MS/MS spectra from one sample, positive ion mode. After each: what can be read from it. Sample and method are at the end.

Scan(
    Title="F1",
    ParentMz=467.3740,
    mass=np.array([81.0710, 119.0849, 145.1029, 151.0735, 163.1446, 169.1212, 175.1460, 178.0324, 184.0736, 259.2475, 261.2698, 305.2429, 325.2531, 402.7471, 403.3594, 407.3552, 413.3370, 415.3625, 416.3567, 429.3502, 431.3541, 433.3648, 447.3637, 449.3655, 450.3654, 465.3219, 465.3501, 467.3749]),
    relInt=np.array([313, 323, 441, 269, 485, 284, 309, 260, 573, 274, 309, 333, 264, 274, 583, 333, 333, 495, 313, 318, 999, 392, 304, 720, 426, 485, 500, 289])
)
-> Fragments with one fitting formula: 119.0849 C9H11+. RT 10.4 min.

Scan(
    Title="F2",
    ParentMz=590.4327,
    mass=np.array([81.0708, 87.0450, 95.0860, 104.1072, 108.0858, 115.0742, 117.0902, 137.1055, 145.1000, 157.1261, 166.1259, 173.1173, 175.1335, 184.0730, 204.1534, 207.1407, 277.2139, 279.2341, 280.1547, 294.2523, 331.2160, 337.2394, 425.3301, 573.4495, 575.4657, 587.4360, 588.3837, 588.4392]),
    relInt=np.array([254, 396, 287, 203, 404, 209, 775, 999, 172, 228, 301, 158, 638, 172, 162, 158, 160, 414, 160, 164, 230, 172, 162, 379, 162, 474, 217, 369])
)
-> Fragments with one fitting formula: 173.1173 C9H17O3+, 104.1072 C5H14NO+. RT 10.5 min.

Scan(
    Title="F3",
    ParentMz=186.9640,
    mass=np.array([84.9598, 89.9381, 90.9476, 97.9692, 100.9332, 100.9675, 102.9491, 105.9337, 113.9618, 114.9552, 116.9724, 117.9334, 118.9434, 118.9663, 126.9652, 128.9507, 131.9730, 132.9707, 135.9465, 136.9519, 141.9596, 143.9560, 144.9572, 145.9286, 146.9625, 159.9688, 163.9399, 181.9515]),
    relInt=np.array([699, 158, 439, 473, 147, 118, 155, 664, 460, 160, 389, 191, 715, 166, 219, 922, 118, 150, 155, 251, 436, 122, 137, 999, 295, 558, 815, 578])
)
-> Likely inorganic or metal-containing ion. RT 15.0 min.

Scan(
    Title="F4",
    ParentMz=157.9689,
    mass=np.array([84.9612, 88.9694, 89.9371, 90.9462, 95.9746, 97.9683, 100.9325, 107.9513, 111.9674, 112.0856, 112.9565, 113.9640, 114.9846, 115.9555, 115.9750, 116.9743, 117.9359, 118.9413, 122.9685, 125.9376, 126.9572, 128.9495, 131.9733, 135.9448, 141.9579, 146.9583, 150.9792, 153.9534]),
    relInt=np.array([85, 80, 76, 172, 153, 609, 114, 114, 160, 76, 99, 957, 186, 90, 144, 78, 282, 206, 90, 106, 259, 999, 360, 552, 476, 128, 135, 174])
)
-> Likely inorganic or metal-containing ion. RT 15.0 min.

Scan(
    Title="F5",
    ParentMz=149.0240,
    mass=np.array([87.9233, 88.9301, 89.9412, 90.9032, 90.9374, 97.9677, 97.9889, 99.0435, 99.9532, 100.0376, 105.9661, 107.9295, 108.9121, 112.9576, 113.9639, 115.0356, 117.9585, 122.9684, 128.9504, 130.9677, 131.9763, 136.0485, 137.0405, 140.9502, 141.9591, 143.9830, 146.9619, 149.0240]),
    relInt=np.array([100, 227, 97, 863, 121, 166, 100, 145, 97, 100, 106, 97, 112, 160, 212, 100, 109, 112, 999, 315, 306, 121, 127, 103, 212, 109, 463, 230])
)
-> Likely inorganic or metal-containing ion. RT 15.0 min.

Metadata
Organism or sample type: Homo sapiens
Instrument: maXis 4G
Preparation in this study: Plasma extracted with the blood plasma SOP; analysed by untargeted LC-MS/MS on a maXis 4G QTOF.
Clinical group: healthy
Material: blood plasma
Title: Nobel twin study blood plasma
Tags: blood, serum, twins, NAFLD, Cirrhosis
